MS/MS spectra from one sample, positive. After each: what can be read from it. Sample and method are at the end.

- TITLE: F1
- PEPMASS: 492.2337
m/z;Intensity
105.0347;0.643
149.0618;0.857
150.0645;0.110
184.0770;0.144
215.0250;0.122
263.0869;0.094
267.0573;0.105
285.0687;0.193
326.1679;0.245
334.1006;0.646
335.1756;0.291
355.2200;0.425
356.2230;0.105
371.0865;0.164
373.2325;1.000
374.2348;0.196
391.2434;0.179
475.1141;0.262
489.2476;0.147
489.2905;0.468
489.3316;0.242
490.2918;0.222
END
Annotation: Unassigned. RT = 364 s

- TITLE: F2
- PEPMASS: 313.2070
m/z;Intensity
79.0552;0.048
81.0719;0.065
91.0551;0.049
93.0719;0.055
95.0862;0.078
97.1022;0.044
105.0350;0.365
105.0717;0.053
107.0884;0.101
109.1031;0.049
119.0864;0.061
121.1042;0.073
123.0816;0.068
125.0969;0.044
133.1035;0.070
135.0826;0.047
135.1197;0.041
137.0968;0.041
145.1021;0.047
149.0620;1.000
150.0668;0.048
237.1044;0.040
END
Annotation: Small ions: 95.0862 C7H11+, 93.0719 C7H9+, 81.0719 C6H9+. RT = 316 s

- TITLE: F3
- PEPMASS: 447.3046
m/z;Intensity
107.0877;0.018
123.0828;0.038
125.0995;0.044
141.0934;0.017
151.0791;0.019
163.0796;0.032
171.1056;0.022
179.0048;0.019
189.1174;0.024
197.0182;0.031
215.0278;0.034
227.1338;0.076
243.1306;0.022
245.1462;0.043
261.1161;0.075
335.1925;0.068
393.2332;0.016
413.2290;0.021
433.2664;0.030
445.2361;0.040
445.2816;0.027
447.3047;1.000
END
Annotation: Unassigned. RT = 273 s

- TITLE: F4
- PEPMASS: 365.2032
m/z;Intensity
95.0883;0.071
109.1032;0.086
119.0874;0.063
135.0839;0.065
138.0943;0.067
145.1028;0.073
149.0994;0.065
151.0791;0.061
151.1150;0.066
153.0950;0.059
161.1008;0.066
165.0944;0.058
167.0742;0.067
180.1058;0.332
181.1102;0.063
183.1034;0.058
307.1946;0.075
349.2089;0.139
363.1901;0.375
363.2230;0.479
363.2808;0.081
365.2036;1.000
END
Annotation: Small ions: 109.1032 C8H13+. RT = 259 s

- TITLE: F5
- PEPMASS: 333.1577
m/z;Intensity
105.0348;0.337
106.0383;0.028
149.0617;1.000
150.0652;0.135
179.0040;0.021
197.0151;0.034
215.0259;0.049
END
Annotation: Candidate ion formulas, none certain: C14H26N2O5P+ 0.18. RT = 358 s

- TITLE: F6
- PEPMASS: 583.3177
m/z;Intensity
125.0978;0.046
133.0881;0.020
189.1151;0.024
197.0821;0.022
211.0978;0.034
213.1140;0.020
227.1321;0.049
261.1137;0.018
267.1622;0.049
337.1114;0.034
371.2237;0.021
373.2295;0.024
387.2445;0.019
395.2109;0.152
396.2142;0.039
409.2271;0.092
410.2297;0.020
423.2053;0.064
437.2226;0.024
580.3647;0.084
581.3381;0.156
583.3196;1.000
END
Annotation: Unassigned. RT = 331 s

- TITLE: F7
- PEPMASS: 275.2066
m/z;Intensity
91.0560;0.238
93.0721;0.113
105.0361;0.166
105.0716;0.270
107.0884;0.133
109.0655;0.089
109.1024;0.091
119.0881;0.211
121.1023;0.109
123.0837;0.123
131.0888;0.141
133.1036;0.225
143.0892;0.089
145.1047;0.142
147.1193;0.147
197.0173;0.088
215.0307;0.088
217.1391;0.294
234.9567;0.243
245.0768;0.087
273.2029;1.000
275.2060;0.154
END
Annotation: Not annotated. RT = 267 s

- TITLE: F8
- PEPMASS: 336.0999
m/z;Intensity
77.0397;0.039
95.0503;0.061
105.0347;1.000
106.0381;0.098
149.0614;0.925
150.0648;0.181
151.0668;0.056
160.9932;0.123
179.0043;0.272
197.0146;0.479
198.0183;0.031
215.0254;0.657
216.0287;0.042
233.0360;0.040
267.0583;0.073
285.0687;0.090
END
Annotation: Candidate ion formulas, none certain: C15H18N3O4S+ 0.09. RT = 362 s

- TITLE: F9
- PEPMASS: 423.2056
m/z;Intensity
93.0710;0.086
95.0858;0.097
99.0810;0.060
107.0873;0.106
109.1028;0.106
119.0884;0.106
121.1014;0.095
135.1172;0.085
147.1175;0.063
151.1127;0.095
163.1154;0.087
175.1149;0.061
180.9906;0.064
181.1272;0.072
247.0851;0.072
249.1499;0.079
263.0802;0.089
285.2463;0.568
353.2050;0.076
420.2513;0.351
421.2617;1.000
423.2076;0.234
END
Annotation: Small ions: 109.1028 C8H13+, 107.0873 C8H11+, 93.0710 C7H9+. RT = 351 s

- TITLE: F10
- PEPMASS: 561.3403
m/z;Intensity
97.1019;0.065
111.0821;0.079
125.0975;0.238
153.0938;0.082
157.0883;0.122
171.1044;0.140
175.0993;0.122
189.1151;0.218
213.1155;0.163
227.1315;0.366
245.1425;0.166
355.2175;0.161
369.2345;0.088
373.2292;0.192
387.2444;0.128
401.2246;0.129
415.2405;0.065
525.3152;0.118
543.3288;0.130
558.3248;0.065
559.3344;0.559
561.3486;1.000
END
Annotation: Precursor loses H2O to 543.3288, 2 H2O to 525.3152. Small ions: 97.1019 C7H13+. RT = 329 s

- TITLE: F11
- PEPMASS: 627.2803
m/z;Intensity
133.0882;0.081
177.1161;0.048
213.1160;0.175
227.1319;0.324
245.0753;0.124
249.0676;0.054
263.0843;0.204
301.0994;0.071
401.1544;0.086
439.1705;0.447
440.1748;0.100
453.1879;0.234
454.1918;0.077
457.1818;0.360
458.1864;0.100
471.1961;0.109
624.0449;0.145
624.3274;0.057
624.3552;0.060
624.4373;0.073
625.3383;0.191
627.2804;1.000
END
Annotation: Unknown. RT = 336 s

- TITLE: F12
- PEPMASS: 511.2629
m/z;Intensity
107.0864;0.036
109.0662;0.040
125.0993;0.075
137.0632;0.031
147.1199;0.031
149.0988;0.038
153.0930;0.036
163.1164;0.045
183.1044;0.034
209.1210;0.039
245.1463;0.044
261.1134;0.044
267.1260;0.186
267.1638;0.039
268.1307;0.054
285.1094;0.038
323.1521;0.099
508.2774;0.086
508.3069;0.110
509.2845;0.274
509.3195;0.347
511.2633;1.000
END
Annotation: Small ions: 107.0864 C8H11+. RT = 293 s

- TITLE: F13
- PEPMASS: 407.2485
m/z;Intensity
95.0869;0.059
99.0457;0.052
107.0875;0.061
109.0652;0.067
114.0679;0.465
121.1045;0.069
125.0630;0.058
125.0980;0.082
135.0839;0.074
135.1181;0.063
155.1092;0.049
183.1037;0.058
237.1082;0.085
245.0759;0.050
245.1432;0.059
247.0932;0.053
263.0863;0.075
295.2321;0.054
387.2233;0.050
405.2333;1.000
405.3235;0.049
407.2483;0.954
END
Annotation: Small ions: 135.1181 C10H15+, 125.0980 C8H13O+, 107.0875 C8H11+, 95.0869 C7H11+. RT = 310 s

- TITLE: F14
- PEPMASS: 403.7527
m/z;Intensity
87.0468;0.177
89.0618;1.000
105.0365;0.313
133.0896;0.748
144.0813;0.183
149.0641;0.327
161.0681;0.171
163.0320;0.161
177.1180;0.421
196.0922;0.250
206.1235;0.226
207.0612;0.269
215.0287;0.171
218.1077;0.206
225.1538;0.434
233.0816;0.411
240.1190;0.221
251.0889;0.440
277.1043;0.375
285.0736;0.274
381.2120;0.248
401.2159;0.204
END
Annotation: Small ions: 89.0618 C4H9O2+. RT = 219 s

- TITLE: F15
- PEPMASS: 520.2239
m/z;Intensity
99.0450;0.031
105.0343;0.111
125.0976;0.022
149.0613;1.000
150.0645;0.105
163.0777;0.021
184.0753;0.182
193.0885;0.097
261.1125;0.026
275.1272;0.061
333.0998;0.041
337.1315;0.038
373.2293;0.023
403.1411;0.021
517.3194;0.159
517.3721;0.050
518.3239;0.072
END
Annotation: Ion C26H34NO10+, likely [M+NH4]+ of C26H30O10; structure open. Class: Benzene and substituted derivatives. This scan alone may not settle the call. RT = 369 s.
Chance of each structure for C26H30O10 [M+NH4]+: O=C(CCC(=O)OCCOCCOC(=O)c1ccccc1)OCCOCCOC(=O)c1ccccc1 (in silico), p=19%; other, p=81%
Peak assignments: 333.0998: C17H17O7+; 275.1272: C16H19O4+; 184.0753: C12H10NO+; 149.0613: C9H9O2+; 105.0343: C7H5O+

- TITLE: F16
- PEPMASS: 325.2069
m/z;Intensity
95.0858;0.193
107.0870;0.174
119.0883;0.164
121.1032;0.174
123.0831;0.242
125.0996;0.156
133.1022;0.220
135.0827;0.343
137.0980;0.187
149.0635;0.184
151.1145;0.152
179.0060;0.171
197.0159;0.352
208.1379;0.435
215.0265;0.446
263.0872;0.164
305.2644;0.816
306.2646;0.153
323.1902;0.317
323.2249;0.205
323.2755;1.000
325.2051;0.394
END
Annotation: Small ions: 137.0980 C9H13O+, 121.1032 C9H13+, 107.0870 C8H11+. RT = 310 s

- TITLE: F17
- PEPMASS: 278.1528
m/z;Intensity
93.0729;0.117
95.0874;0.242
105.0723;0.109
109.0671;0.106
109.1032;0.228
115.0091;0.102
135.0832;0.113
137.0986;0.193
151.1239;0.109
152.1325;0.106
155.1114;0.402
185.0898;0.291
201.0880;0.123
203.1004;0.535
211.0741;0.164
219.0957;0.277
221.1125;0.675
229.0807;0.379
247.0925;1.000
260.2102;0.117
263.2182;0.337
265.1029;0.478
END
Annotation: Small ions: 151.1239 C9H15N2+, 109.1032 C8H13+, 95.0874 C7H11+. RT = 254 s

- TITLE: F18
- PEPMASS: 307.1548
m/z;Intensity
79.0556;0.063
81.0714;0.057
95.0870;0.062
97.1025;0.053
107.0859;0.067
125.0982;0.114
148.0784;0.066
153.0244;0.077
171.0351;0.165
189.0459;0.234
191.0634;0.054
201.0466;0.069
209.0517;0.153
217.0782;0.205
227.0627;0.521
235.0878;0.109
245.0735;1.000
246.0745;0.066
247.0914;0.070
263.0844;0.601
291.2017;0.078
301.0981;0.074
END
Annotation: Best ion formula, uncertain: C15H24NaO5+. This spectrum alone may not be enough to confirm it. Much of the strong signal is not assigned to this ion. RT = 341 s

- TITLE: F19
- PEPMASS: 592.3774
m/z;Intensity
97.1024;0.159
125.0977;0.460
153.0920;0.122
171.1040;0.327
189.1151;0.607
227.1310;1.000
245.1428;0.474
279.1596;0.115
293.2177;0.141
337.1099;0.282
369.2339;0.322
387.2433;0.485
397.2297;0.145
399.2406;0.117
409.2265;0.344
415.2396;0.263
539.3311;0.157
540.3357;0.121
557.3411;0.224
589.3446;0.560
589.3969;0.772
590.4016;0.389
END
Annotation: Precursor loses H2O + NH3 to 557.3411. Small ions: 97.1024 C7H13+. RT = 343 s

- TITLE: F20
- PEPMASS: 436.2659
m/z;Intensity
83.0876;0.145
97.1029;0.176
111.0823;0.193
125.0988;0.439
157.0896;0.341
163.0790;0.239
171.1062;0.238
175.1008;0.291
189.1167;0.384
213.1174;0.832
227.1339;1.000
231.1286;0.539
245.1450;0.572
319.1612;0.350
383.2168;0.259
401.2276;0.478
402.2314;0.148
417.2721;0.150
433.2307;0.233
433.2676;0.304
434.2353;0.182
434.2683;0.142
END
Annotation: Precursor loses H2O + NH3 to 401.2276. Small ions: 111.0823 C7H11O+, 97.1029 C7H13+, 83.0876 C6H11+. RT = 277 s

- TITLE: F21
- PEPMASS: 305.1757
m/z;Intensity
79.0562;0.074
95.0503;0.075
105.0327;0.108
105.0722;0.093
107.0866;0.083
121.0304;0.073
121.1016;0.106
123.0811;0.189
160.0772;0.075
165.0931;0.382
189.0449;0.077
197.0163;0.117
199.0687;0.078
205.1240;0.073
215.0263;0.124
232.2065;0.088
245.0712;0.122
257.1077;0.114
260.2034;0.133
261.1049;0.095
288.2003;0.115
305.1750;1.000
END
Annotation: Best ion formula, uncertain: C16H26NaO4+. This ion alone may not settle the call. RT = 371 s

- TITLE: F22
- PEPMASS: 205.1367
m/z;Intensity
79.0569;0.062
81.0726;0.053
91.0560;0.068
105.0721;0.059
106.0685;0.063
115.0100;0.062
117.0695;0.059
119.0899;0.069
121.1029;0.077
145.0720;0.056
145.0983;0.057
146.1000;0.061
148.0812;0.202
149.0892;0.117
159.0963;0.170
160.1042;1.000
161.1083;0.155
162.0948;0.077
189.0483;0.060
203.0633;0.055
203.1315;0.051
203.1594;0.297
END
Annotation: Precursor loses C2H6O to 159.0963. Small ions: 121.1029 C9H13+. Candidate ion formulas, none certain: C9H21N2OS+ 0.19. RT = 218 s

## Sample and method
Species: Homo sapiens
MS platform: impact
Run details: extract: methanol-water (1:1); method: C18 reverse phase, positive ESI, Bruker Maxis Impact; material: feces; clinical group: healthy
Project: SEED Grants - - Fecal
